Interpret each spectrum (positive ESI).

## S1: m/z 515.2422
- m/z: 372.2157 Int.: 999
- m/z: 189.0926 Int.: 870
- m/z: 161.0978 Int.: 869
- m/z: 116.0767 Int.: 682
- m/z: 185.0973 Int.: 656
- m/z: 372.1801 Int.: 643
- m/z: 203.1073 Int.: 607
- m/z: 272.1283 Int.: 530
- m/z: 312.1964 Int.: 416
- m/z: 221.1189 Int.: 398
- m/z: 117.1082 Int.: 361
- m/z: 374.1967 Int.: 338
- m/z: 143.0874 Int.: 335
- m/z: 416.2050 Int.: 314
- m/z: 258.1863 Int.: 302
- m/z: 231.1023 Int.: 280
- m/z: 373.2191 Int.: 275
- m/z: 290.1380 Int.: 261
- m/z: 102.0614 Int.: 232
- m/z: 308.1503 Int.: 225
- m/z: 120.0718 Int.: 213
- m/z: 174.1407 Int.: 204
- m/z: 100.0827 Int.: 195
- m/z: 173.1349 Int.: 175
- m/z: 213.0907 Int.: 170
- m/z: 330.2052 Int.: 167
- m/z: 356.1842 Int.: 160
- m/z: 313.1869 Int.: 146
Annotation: Tentative formulas, best first: C25H40O9P+, score 0.19. By mass alone: 143.0874 C11H11+. tR 2.6 min.

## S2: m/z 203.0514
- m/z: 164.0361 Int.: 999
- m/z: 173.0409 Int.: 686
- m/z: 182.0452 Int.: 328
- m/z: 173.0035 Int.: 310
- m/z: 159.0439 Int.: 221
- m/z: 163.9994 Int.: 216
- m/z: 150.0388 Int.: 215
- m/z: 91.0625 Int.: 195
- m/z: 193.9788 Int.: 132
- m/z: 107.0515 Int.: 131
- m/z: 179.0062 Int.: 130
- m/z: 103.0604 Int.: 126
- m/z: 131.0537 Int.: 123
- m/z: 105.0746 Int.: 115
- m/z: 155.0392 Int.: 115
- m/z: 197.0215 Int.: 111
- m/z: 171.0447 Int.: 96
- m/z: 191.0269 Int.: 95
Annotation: Neutral losses: CH2O to 173.0409, H3PO4 to 105.0746. tR 4.3 min.

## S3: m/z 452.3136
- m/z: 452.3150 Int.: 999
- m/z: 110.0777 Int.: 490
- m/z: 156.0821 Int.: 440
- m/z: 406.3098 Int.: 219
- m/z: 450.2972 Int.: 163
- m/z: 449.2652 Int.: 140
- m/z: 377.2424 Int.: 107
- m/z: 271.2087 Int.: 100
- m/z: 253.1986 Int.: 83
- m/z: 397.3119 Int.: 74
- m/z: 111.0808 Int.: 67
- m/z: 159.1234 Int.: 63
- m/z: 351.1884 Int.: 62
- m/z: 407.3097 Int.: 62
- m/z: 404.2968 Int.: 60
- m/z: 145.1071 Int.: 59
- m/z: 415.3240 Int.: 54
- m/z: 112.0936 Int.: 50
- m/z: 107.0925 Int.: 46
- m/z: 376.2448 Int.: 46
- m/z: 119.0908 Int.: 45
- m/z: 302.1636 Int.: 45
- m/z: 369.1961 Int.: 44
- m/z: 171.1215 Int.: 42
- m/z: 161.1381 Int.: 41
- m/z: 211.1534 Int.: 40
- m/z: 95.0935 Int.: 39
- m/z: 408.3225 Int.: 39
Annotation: Composition C24H42N3O5+; not identified further. A better scan would help confirm this. tR 4.5 min.

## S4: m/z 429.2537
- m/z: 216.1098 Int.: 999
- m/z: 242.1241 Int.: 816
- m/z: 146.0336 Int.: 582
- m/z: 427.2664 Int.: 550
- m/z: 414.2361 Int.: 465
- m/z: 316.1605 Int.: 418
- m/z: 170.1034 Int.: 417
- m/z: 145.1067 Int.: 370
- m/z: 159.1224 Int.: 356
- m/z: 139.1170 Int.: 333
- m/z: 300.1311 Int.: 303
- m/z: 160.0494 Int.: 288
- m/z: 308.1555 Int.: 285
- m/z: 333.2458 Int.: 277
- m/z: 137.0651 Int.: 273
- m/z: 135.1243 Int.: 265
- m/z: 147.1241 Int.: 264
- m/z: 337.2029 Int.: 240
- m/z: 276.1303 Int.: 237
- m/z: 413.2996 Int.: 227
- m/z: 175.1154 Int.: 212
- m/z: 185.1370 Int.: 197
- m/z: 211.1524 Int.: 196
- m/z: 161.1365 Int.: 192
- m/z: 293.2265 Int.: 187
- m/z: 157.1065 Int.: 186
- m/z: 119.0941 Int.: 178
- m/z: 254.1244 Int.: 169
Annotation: By mass alone: 170.1034 C6H12N5O+, 147.1241 C5H15N4O+. tR 4.7 min.

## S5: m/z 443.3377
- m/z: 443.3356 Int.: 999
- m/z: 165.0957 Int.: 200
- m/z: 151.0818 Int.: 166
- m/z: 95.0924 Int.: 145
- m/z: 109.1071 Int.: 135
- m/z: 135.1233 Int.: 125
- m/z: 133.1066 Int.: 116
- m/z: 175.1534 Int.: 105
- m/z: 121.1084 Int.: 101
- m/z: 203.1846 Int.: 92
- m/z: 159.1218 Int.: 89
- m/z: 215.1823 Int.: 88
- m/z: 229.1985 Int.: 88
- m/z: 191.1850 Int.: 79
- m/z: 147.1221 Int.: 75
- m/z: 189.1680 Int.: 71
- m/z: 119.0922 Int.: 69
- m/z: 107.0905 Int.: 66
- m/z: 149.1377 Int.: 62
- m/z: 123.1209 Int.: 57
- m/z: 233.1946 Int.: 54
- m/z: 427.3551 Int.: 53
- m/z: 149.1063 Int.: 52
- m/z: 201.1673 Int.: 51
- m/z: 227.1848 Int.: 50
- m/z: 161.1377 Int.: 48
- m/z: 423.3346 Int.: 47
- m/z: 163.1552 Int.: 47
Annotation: Neutral losses: HF to 423.3346. By mass alone: 163.1552 C6H19N4O+. tR 7.4 min.

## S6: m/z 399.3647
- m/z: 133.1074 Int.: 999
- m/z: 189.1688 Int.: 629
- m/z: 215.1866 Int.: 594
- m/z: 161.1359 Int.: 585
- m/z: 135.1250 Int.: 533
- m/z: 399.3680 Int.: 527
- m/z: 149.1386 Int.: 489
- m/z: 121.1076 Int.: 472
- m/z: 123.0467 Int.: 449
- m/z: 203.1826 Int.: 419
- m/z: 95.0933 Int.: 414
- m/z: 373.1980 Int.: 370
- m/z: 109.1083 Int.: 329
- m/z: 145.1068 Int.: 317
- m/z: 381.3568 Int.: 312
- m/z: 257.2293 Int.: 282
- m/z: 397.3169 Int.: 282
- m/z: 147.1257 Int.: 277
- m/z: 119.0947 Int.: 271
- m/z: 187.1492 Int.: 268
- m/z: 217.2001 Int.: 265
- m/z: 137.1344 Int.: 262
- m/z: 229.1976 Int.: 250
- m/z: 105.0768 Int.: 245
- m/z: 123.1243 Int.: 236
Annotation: Composition C28H47O+; not identified further. tR 7.5 min.

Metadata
Organism: Mus musculus
MS platform: impact
Material: feces
Method: LC-MS C18 positive ESI, maXis Impact
Health: Chagas disease (infected)
Time: day 90 post-infection
Extract: 50% methanol
Infection phase: post
Treatment: Trypanosoma cruzi infection (CL+Luc)
Latitude and longitude as deposited: 32.84 N, 117.26 W
